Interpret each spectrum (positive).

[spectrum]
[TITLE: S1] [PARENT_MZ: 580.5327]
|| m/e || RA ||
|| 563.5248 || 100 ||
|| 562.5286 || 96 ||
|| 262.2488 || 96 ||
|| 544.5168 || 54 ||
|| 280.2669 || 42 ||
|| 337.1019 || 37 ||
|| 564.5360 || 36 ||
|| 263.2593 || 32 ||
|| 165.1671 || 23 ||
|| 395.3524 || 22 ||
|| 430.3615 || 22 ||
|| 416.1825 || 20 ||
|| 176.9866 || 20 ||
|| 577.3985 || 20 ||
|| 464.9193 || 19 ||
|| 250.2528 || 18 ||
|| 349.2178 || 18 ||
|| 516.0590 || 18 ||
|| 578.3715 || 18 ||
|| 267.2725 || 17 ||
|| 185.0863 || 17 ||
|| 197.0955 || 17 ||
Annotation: The ion is C36H70NO4+. A better scan would help confirm this. Some main peaks are unassigned, so the spectrum may be mixed. It comes off at 424 s.

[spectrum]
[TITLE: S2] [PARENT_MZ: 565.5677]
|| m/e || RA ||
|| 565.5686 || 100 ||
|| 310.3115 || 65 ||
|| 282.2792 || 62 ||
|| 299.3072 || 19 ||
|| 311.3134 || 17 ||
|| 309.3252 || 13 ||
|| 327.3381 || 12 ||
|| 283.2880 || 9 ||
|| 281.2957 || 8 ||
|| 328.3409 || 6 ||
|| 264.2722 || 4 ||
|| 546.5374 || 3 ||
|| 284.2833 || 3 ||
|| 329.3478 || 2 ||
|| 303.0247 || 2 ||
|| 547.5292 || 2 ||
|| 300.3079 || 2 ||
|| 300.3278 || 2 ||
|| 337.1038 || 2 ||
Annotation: Likely N-[2-(hexadecanoylamino)ethyl]octadecanamide, CCCCCCCCCCCCCCCCCC(=O)NCCNC(=O)CCCCCCCCCCCCCCC or a close isomer (C36H72N2O2, [M+H]+). Confidence 0.71. It comes off at 441 s.
Fragment ions: m/z 281.2957 C18H37N2+ | m/z 282.2792 C18H36NO+ | m/z 299.3072 C18H39N2O+ | m/z 309.3252 C20H41N2+ | m/z 310.3115 C20H40NO+ | m/z 327.3381 C20H43N2O+ | m/z 565.5686 precursor
Ranked candidates for C36H72N2O2 [M+H]+: N-[2-(hexadecanoylamino)ethyl]octadecanamide, CCCCCCCCCCCCCCCCCC(=O)NCCNC(=O)CCCCCCCCCCCCCCC: 0.71 | none of these: 0.29

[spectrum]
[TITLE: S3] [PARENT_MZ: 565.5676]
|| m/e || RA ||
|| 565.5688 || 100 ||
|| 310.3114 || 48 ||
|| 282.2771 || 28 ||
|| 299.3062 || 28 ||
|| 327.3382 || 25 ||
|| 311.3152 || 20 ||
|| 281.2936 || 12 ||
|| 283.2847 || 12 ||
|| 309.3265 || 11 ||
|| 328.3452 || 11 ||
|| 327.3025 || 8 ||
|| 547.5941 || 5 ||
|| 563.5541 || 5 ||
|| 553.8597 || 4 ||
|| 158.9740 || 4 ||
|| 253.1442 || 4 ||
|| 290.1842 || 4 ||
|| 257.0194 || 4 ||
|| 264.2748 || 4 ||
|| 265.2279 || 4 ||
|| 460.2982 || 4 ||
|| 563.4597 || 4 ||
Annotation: Tentatively N-[2-(hexadecanoylamino)ethyl]octadecanamide, CCCCCCCCCCCCCCCCCC(=O)NCCNC(=O)CCCCCCCCCCCCCCC or a related isomer (C36H72N2O2, [M+H]+). Confidence 0.67. It comes off at 438 s.
Fragment ions: m/z 265.2279 C16H29N2O+ | m/z 281.2936 C18H37N2+ | m/z 282.2771 C18H36NO+ | m/z 299.3062 C18H39N2O+ | m/z 309.3265 C20H41N2+ | m/z 310.3114 C20H40NO+ | m/z 327.3025 C19H39N2O2+ | m/z 327.3382 C20H43N2O+ | m/z 565.5688 precursor
Ranked candidates for C36H72N2O2 [M+H]+: N-[2-(hexadecanoylamino)ethyl]octadecanamide, CCCCCCCCCCCCCCCCCC(=O)NCCNC(=O)CCCCCCCCCCCCCCC: 0.67 | none of these: 0.33

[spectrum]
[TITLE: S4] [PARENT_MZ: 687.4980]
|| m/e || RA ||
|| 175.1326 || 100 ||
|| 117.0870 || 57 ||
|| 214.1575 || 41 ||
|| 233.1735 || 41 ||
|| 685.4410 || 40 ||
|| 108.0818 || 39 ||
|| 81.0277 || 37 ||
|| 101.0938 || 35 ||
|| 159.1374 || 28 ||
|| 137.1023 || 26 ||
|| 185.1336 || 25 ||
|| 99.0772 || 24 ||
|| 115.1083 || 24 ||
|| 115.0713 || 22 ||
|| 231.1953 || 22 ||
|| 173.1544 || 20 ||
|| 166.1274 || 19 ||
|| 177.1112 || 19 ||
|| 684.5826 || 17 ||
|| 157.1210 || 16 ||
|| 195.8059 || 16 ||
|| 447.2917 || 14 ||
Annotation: By mass alone: 173.1544 C10H21O2+, 108.0818 C7H10N+. It comes off at 405 s.

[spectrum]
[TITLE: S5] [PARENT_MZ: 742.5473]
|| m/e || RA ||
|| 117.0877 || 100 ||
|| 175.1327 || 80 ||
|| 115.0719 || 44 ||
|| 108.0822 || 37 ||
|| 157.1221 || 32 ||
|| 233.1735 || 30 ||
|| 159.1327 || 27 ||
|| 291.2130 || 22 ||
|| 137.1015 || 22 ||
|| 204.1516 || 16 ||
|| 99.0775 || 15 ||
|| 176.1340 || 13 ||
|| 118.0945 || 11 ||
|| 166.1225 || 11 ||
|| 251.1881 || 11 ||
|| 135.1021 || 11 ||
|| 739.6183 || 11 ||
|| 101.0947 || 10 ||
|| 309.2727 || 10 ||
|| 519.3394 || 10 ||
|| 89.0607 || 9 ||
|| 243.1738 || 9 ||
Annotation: By mass alone: 89.0607 C4H9O2+. It comes off at 420 s.

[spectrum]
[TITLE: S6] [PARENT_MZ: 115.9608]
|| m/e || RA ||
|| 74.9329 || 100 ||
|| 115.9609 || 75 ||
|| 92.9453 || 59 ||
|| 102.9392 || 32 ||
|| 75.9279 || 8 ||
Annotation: Likely inorganic or metal-containing ion. Confidence 0.80. It comes off at 447 s.

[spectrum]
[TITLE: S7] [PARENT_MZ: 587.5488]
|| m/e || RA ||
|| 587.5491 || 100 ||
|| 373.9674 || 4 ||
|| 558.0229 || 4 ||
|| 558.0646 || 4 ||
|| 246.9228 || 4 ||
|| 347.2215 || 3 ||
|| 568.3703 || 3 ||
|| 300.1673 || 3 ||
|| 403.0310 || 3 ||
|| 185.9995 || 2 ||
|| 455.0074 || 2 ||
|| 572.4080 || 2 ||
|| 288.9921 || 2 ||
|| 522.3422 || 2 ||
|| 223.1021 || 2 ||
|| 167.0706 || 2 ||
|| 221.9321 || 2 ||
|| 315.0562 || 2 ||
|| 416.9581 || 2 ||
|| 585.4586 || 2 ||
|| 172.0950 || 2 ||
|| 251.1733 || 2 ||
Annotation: The ion is C36H72N2NaO2+. Another ion of the same compound would help confirm this. It comes off at 443 s.

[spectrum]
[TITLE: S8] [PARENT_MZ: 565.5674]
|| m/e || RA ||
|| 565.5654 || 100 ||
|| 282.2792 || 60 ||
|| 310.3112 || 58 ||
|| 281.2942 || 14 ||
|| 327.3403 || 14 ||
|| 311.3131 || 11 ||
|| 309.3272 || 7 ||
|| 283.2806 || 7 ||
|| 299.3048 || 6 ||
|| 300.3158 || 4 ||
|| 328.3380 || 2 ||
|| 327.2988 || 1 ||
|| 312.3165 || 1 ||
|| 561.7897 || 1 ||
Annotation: Likely N-[2-(hexadecanoylamino)ethyl]octadecanamide, CCCCCCCCCCCCCCCCCC(=O)NCCNC(=O)CCCCCCCCCCCCCCC or a close isomer (C36H72N2O2, [M+H]+). Class: Fatty Acyls. Confidence 0.73. It comes off at 442 s.
Fragment ions: m/z 281.2942 C18H37N2+ | m/z 282.2792 C18H36NO+ | m/z 299.3048 C18H39N2O+ | m/z 309.3272 C20H41N2+ | m/z 310.3112 C20H40NO+ | m/z 565.5654 precursor
Ranked candidates for C36H72N2O2 [M+H]+: N-[2-(hexadecanoylamino)ethyl]octadecanamide, CCCCCCCCCCCCCCCCCC(=O)NCCNC(=O)CCCCCCCCCCCCCCC: 0.73 | none of these: 0.27

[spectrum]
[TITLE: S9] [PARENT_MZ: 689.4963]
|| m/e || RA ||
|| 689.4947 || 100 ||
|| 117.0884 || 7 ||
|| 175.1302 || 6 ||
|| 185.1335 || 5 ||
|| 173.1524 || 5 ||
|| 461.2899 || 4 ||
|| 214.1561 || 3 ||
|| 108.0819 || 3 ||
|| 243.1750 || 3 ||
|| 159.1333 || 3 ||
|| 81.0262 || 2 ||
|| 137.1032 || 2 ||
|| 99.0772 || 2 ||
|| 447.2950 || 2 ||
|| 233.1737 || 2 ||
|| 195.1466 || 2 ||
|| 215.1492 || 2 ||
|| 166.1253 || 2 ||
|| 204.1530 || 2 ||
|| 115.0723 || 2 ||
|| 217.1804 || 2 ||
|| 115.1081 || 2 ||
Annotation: By mass alone: 108.0819 C7H10N+. It comes off at 412 s.

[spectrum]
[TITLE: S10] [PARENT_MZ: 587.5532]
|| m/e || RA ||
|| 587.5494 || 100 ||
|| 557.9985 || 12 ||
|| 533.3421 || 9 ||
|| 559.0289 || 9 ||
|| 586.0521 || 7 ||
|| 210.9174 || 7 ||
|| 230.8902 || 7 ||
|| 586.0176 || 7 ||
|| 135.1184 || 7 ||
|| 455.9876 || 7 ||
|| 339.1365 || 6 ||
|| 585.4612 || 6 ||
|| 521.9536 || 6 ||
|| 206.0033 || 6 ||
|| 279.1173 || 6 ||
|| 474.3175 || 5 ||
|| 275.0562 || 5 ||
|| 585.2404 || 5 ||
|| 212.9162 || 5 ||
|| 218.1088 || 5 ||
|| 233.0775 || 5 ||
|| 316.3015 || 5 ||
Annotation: The ion is C36H72N2NaO2+. Another ion of the same compound would help confirm this. It comes off at 442 s.

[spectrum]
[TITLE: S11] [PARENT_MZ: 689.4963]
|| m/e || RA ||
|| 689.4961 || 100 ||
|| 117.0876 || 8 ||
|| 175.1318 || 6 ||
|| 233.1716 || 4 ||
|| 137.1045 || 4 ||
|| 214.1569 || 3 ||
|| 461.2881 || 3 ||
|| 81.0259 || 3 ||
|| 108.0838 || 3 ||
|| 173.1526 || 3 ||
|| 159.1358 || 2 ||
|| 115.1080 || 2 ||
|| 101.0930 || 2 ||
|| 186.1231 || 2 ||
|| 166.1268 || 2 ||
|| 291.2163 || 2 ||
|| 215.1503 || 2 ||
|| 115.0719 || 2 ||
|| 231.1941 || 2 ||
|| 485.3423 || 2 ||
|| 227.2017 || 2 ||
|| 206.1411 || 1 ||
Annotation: Ion formula probably C39H70NaO8+. This spectrum alone may not be enough to confirm it. It comes off at 413 s.

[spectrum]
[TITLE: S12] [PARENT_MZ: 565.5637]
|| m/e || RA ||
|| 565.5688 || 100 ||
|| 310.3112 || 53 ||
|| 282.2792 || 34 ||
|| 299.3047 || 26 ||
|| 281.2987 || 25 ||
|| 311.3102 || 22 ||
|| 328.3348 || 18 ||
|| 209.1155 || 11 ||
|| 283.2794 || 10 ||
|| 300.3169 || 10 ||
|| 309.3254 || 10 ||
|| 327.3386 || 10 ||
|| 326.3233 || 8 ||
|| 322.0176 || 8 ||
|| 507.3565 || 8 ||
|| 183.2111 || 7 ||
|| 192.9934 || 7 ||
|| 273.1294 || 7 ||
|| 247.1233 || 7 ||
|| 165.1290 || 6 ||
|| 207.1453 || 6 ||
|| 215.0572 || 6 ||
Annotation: The ion is C36H73N2O2+. A better scan would help confirm this. It comes off at 438 s.

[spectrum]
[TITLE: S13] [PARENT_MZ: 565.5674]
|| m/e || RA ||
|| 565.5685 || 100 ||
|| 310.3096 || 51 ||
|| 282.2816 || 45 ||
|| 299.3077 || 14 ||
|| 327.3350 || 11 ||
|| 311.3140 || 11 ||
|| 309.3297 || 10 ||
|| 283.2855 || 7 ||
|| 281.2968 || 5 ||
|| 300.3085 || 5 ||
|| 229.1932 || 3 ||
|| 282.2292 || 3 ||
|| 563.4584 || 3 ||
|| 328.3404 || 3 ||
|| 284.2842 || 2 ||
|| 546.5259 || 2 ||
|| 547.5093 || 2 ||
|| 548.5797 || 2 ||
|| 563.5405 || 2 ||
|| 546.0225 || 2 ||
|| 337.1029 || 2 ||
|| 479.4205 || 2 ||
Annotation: The ion is C36H73N2O2+. A better scan would help confirm this. It comes off at 440 s.

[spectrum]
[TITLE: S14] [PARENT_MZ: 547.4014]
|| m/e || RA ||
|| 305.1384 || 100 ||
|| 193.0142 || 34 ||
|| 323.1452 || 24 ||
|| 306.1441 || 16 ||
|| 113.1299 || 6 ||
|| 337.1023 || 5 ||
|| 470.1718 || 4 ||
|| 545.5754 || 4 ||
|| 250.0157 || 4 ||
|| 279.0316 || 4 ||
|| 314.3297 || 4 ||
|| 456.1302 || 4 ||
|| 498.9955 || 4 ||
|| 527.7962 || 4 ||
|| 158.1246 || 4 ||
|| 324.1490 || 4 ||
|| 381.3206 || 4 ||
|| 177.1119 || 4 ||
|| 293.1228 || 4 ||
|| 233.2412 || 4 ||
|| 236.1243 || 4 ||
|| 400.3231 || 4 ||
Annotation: Ion C33H55O6+, likely [M+H]+ of C33H54O6; structure open. Confidence 0.92. It comes off at 433 s.
Fragment ions: m/z 193.0142 C9H5O5+ | m/z 305.1384 C17H21O5+ | m/z 323.1452 C17H23O6+
Ranked candidates for C33H54O6 [M+H]+: Tris(2-ethylhexyl)trimellitate, CCCCC(CC)COC(=O)c1ccc(C(=O)OCC(CC)CCCC)c(C(=O)OCC(CC)CCCC)c1: 0.30 | trioctyl benzene-1,2,4-tricarboxylate, CCCCCCCCOC(=O)c1ccc(C(=O)OCCCCCCCC)c(C(=O)OCCCCCCCC)c1: 0.14 | tris(6-methylheptyl) benzene-1,2,4-tricarboxylate, CC(C)CCCCCOC(=O)c1ccc(C(=O)OCCCCCC(C)C)c(C(=O)OCCCCCC(C)C)c1: 0.09 | trioctan-2-yl benzene-1,2,4-tricarboxylate, CCCCCCC(C)OC(=O)c1ccc(C(=O)OC(C)CCCCCC)c(C(=O)OC(C)CCCCCC)c1: 0.04 | none of these: 0.43

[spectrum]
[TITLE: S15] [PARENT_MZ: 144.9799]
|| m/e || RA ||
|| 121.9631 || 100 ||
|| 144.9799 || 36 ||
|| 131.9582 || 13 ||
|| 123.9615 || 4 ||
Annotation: Likely inorganic or metal-containing ion. A better scan would help confirm this. Confidence 0.75. It comes off at 448 s.

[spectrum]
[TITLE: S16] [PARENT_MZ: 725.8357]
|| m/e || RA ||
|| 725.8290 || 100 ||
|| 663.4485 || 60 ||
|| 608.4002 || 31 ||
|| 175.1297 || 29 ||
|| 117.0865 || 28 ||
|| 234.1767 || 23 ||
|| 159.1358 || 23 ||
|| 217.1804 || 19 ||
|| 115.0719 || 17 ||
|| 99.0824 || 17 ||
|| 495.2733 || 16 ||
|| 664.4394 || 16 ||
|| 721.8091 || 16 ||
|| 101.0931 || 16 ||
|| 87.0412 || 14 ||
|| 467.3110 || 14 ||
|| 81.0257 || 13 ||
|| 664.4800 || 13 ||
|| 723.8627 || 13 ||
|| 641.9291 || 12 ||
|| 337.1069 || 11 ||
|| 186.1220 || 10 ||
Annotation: No confident match or formula. It comes off at 441 s.

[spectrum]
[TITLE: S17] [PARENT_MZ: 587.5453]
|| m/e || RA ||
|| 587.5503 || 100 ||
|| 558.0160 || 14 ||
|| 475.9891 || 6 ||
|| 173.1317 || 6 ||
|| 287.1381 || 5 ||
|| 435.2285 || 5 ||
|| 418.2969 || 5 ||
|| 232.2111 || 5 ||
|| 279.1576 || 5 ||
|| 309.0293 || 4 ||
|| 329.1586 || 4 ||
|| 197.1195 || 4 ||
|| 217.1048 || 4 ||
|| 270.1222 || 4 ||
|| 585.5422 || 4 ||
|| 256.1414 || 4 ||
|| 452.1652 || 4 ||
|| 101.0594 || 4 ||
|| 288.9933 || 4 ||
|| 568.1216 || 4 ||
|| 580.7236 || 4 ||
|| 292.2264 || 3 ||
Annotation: The ion is C36H72N2NaO2+. Another ion of the same compound would help confirm this. It comes off at 444 s.

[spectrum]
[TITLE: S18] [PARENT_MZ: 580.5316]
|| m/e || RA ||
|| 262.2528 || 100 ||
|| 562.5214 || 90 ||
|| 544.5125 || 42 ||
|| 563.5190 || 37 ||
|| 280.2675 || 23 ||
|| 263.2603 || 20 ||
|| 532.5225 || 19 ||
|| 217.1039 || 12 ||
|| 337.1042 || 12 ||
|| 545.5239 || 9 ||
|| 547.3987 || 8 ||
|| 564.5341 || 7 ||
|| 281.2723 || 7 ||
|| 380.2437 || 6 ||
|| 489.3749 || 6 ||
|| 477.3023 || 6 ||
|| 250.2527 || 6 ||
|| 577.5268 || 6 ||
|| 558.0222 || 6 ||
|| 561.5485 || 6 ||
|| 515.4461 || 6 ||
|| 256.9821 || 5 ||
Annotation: Ion C36H70NO4+, likely [M+H]+ of C36H69NO4; structure open. Confidence 0.94. It comes off at 425 s.
Fragment ions: m/z 250.2527 C17H32N+ | m/z 262.2528 C18H32N+ | m/z 562.5214 C36H68NO3+

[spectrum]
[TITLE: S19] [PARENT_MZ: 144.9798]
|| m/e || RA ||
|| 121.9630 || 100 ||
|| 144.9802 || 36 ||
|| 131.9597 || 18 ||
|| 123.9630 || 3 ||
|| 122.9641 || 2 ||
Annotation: Likely inorganic or metal-containing ion. A better scan would help confirm this. Confidence 0.71. It comes off at 447 s.

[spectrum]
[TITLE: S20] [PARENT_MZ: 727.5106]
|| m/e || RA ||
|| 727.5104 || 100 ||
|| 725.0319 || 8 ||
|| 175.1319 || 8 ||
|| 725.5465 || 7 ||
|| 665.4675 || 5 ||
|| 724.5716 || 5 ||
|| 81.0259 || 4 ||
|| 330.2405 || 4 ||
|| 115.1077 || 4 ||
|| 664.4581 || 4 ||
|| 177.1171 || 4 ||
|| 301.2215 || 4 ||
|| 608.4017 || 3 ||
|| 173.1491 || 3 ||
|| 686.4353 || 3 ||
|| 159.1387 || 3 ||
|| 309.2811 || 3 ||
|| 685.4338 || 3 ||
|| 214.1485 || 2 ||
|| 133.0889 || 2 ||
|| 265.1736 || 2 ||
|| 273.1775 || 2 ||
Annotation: By mass alone: 159.1387 C9H19O2+. It comes off at 419 s.

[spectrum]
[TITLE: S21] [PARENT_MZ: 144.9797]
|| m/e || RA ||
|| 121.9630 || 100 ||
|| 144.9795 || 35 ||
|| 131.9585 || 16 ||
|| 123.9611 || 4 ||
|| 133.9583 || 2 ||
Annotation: Likely inorganic or metal-containing ion. A better scan would help confirm this. Confidence 0.59. It comes off at 446 s.

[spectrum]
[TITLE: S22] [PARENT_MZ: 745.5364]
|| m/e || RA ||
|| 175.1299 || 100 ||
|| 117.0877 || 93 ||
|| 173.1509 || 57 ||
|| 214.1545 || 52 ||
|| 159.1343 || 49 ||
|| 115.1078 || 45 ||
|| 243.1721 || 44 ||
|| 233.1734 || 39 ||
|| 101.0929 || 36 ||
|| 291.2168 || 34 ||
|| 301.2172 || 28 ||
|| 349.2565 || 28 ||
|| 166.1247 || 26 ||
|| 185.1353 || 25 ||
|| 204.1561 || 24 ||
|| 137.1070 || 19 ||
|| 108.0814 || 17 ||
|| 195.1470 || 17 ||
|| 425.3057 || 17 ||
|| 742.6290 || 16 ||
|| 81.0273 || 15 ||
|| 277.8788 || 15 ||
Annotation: By mass alone: 137.1070 C8H13N2+, 108.0814 C7H10N+. It comes off at 431 s.

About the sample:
Organism: Homo sapiens
Instrument: maXis
This injection: clinical group: healthy; material: skin
Study: DrugMetabolism
